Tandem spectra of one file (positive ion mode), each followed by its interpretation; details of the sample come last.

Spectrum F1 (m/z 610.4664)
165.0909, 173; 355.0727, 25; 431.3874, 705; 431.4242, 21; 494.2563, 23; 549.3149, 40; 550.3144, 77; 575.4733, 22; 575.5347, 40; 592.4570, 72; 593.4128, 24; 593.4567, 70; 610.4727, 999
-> Tentatively Cc1c(C)c2c(c(C)c1OC1OC(CO)C(O)C(O)C1O)CCC(C)(CCCC(C)CCCC(C)CCCC(C)C)O2 or a related isomer (C35H60O7, [M+NH4]+). Class: Prenol lipids. This scan alone may not settle the call. Confidence 0.62. Retention time: 5.0 min.
Assigned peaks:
m/z 610.4727 precursor
m/z 592.4570 C35H62NO6+ loss of H2O
m/z 431.3874 C29H51O2+ loss of C6H13NO5
m/z 165.0909 C10H13O2+
Possible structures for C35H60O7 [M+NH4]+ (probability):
Cc1c(C)c2c(c(C)c1OC1OC(CO)C(O)C(O)C1O)CCC(C)(CCCC(C)CCCC(C)CCCC(C)C)O2: 62%
Cc1c(C)c2c(c(C)c1OC1OC(C(O)CO)C(O)C1O)CCC(C)(CCCC(C)CCCC(C)CCCC(C)C)O2: 5%
other: 33%

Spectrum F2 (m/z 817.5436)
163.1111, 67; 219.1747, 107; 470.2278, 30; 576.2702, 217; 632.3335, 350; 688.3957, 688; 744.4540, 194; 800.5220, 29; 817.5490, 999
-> Tentative composition C48H73N4O7+. This scan alone may not settle the call. Confidence 0.57. Retention time: 5.1 min.
Assigned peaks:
m/z 817.5490 precursor
m/z 800.5220 C48H70N3O7+ loss of NH3
m/z 688.3957 C40H54N3O7+ loss of C8H19N
m/z 632.3335 C36H46N3O7+ loss of C12H27N
m/z 576.2702 C32H38N3O7+
m/z 470.2278 C25H32N3O6+
m/z 219.1747 C15H23O+

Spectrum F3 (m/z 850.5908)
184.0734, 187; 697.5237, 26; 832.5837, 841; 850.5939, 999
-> Probably PC 40:6;O, C48H84NO9P, as [M+H]+. Confidence 0.86. Retention time: 5.1 min.
Assigned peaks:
m/z 850.5939 precursor
m/z 832.5837 C48H83NO8P+ loss of H2O
m/z 184.0734 C5H15NO4P+

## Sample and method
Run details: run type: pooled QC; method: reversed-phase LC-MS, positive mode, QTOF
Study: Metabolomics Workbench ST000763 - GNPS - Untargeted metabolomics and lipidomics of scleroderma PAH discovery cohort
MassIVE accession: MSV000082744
